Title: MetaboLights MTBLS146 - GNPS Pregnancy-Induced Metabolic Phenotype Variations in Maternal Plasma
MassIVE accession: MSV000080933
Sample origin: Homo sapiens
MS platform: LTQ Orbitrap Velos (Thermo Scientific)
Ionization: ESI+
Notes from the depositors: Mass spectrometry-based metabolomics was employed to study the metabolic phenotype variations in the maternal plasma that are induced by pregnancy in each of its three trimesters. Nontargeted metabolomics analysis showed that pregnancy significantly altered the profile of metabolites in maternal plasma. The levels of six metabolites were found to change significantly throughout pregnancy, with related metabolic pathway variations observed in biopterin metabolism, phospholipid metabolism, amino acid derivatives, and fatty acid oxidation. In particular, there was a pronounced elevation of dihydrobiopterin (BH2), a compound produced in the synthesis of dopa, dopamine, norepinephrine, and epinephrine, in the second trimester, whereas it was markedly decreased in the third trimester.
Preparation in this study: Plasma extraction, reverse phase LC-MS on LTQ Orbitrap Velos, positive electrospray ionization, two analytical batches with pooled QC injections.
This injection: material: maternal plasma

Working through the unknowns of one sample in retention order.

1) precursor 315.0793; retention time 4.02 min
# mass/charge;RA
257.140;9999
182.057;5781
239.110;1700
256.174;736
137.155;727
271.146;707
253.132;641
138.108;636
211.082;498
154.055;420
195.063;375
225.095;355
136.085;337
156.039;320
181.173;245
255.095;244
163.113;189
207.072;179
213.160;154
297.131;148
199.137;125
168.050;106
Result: Composition C10H16N2NaO8+; not identified further. A better scan would help confirm this. Some main peaks are unassigned, so the spectrum may be mixed.

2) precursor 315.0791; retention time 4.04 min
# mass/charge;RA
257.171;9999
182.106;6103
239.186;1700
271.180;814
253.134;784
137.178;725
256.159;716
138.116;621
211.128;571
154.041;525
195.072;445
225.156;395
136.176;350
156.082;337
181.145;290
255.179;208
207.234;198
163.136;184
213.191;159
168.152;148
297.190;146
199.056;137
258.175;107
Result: Tentative composition C10H16N2NaO8+. A better scan would help confirm this. Some main peaks are unassigned, so the spectrum may be mixed.

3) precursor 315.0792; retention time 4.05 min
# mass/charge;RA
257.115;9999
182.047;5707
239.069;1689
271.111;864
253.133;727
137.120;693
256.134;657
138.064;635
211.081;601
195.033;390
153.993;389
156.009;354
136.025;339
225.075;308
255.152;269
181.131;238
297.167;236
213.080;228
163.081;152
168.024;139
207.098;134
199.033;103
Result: Tentative composition C10H16N2NaO8+. A better scan would help confirm this. Some main peaks are unassigned, so the spectrum may be mixed.

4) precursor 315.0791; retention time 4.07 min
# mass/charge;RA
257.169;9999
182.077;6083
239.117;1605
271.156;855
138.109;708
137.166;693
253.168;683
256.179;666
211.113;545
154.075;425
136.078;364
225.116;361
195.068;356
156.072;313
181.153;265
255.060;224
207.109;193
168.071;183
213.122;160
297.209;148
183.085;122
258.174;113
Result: Tentative composition C10H16N2NaO8+. A better scan would help confirm this. Some main peaks are unassigned, so the spectrum may be mixed.

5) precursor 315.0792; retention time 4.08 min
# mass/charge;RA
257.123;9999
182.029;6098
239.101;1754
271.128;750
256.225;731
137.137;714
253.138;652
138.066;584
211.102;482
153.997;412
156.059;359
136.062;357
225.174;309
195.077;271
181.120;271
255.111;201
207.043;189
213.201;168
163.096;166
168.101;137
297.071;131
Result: Tentative composition C10H16N2NaO8+. A better scan would help confirm this. Some main peaks are unassigned, so the spectrum may be mixed.

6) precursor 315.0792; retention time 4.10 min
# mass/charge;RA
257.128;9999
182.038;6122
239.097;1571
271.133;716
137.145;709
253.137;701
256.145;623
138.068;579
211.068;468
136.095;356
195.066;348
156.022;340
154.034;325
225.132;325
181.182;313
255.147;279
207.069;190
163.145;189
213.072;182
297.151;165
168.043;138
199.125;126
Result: Tentative composition C10H16N2NaO8+. Some main peaks are unassigned, so the spectrum may be mixed.

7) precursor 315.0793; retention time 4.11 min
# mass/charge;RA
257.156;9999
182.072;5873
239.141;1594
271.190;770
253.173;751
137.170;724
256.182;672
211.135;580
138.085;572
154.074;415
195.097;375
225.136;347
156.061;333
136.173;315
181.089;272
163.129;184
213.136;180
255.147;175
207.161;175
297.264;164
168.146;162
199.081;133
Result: Tentative composition C10H16N2NaO8+. A better scan would help confirm this. Some main peaks are unassigned, so the spectrum may be mixed.

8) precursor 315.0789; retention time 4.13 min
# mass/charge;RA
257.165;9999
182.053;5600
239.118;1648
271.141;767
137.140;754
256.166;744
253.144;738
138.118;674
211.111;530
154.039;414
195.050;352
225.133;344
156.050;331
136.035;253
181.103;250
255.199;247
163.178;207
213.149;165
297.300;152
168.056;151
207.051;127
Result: Tentative composition C10H16N2NaO8+. A better scan would help confirm this. Some main peaks are unassigned, so the spectrum may be mixed.

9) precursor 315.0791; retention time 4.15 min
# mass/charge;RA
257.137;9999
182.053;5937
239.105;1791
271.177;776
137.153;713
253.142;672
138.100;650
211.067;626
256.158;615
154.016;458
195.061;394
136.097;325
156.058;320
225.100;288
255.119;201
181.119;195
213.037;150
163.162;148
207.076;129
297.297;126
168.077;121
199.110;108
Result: Tentative composition C10H16N2NaO8+. A better scan would help confirm this. Some main peaks are unassigned, so the spectrum may be mixed.

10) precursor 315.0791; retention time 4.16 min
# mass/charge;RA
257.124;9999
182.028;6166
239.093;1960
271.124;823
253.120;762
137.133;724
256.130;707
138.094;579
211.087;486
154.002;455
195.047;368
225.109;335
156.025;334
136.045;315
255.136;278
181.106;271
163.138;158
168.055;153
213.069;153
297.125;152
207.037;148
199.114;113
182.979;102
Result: Tentative composition C10H16N2NaO8+. A better scan would help confirm this. Some main peaks are unassigned, so the spectrum may be mixed.

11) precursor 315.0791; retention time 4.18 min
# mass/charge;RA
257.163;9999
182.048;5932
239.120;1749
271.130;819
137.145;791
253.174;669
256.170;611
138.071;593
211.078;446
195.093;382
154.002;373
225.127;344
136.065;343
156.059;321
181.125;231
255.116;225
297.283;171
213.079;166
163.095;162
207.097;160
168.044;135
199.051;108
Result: Tentative composition C10H16N2NaO8+. A better scan would help confirm this. Some main peaks are unassigned, so the spectrum may be mixed.

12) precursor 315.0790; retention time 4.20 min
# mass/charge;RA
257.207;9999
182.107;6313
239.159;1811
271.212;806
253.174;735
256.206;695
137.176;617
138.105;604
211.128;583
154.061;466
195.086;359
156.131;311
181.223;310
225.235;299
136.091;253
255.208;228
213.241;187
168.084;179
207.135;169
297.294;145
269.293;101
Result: Tentative composition C10H16N2NaO8+. A better scan would help confirm this. Some main peaks are unassigned, so the spectrum may be mixed.

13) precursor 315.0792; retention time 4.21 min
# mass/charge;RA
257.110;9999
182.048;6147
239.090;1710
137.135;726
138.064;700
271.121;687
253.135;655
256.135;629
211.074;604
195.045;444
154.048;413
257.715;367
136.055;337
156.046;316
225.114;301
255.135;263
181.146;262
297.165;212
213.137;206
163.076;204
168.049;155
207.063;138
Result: Tentative composition C10H16N2NaO8+. A better scan would help confirm this. Some main peaks are unassigned, so the spectrum may be mixed.

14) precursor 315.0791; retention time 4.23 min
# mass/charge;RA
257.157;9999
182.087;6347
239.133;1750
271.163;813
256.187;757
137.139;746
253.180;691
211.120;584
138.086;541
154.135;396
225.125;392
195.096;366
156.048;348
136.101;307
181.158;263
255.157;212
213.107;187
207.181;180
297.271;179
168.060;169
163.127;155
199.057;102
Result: Tentative composition C10H16N2NaO8+. A better scan would help confirm this. Some main peaks are unassigned, so the spectrum may be mixed.

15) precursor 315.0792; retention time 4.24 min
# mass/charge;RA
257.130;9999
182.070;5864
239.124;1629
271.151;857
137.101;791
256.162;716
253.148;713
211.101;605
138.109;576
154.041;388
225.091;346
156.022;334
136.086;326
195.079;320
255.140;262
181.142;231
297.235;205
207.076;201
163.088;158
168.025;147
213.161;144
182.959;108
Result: Composition C10H16N2NaO8+; not identified further. A better scan would help confirm this. Some main peaks are unassigned, so the spectrum may be mixed.

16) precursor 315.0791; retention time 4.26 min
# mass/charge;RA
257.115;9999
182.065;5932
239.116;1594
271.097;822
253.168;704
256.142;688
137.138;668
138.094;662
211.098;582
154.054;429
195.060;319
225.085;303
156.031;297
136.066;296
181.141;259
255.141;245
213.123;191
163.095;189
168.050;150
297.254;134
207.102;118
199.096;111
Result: Tentative composition C10H16N2NaO8+. A better scan would help confirm this. Some main peaks are unassigned, so the spectrum may be mixed.
